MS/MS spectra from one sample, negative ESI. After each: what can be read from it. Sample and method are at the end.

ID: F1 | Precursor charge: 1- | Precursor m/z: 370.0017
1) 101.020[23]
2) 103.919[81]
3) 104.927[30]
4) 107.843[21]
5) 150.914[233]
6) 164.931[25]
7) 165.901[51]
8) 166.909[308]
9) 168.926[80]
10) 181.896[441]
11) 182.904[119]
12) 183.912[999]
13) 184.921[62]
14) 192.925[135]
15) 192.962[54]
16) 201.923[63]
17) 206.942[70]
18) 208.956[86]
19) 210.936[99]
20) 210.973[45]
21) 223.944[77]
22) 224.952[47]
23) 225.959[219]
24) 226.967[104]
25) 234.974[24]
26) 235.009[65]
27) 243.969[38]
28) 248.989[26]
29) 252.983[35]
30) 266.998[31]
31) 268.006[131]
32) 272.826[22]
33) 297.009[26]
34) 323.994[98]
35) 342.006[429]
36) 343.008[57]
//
Likely inorganic or metal-containing ion. RT = 3377 s Collision energy 30.

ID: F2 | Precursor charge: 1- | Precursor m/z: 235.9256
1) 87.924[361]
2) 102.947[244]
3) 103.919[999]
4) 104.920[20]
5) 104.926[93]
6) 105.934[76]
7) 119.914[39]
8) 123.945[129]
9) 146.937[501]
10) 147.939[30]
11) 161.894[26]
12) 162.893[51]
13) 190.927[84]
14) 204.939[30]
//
Likely inorganic or metal-containing ion. RT = 3356 s Collision energy 30.

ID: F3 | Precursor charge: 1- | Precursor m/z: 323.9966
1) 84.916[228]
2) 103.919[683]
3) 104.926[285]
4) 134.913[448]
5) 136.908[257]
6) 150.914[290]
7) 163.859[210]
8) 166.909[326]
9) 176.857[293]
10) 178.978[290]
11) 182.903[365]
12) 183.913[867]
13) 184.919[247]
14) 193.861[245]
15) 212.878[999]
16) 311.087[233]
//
Likely inorganic or metal-containing ion. RT = 3382 s Collision energy 30.

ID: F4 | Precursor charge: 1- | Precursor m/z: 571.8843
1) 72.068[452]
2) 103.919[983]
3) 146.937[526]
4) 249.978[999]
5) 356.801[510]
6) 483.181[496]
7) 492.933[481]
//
Likely inorganic or metal-containing ion. RT = 3386 s Collision energy 30.

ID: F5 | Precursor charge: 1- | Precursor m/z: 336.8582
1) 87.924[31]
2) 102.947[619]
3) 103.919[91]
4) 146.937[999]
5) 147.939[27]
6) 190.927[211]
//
Likely inorganic or metal-containing ion. RT = 3361 s Collision energy 30.

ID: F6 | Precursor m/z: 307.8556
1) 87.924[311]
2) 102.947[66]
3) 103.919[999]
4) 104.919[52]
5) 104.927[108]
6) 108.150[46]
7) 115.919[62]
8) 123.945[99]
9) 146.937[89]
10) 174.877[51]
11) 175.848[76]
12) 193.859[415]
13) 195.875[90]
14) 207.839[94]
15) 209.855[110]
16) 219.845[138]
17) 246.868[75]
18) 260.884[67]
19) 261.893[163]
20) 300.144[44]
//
Likely inorganic or metal-containing ion. RT = 3354 s Collision energy 30.

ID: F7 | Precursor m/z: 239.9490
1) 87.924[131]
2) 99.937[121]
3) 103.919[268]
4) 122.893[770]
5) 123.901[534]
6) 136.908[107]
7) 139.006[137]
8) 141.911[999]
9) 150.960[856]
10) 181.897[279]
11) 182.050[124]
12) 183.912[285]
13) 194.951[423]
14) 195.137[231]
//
Likely inorganic or metal-containing ion. RT = 3388 s Collision energy 30.

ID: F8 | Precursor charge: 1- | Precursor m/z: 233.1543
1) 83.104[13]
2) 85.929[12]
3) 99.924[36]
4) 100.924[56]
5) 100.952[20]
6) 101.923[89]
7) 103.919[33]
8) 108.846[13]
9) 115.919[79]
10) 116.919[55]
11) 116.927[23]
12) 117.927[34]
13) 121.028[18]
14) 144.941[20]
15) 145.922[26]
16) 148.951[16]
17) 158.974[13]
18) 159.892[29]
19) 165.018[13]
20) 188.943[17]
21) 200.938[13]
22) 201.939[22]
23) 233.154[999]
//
Likely inorganic or metal-containing ion. RT = 3367 s Collision energy 30.

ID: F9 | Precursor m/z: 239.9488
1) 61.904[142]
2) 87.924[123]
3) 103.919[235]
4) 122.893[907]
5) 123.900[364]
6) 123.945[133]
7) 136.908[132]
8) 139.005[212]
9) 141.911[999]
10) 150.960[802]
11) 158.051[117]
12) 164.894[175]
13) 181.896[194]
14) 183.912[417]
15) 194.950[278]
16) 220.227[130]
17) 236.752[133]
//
Likely inorganic or metal-containing ion. RT = 3354 s Collision energy 30.

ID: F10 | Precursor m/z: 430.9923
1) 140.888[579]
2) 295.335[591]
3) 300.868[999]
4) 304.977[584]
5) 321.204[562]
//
Likely inorganic or metal-containing ion. RT = 3354 s Collision energy 30.

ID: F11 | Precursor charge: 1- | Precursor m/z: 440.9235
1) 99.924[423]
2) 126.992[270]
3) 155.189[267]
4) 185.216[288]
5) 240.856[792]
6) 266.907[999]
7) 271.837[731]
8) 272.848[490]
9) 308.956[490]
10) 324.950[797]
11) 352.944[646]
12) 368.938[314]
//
Likely inorganic or metal-containing ion. RT = 3380 s Collision energy 30.

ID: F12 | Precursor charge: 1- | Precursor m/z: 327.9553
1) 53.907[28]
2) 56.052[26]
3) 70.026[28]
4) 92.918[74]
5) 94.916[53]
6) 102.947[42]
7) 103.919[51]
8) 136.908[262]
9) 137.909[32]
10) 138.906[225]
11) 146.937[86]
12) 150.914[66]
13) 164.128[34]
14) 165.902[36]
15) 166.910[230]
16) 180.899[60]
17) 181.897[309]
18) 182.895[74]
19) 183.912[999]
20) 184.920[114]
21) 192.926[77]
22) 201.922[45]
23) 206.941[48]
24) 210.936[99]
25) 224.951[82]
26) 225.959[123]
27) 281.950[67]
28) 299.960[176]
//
Likely inorganic or metal-containing ion. RT = 3356 s Collision energy 30.

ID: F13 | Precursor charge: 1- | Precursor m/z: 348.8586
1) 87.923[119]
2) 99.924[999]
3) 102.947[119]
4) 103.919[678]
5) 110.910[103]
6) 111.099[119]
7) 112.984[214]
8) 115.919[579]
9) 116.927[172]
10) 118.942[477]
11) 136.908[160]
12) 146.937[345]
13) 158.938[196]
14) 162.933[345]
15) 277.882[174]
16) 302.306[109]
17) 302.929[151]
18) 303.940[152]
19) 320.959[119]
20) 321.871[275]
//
Likely inorganic or metal-containing ion. RT = 3361 s Collision energy 30.

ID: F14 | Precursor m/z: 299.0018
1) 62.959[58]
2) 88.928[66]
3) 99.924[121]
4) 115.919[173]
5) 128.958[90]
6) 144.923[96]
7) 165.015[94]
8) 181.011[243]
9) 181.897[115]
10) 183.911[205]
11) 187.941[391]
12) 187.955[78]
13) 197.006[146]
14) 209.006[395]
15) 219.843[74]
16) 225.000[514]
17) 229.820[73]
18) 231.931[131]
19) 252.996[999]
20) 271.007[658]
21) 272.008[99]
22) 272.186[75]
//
Losses from the precursor: CO to 271.007, CH2O2 to 252.996. RT = 3386 s Collision energy 30.

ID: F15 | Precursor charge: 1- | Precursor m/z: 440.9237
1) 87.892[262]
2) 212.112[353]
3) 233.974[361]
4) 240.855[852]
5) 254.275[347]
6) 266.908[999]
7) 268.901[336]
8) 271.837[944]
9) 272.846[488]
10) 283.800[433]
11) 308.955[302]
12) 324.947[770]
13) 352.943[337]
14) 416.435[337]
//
Likely inorganic or metal-containing ion. RT = 3354 s Collision energy 30.

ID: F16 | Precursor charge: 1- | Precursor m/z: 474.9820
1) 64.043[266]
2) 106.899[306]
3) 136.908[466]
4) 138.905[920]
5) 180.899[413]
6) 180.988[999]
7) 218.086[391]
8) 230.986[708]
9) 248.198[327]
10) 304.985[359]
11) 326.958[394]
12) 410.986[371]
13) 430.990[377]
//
Likely inorganic or metal-containing ion. RT = 3356 s Collision energy 30.

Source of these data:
Species named by the depositors: Reticulitermes speratus
MS platform: Q Exactive
Sample: organism: Reticulitermes speratus; tissue: Soldier midgut content; isolate: SMC_MT552
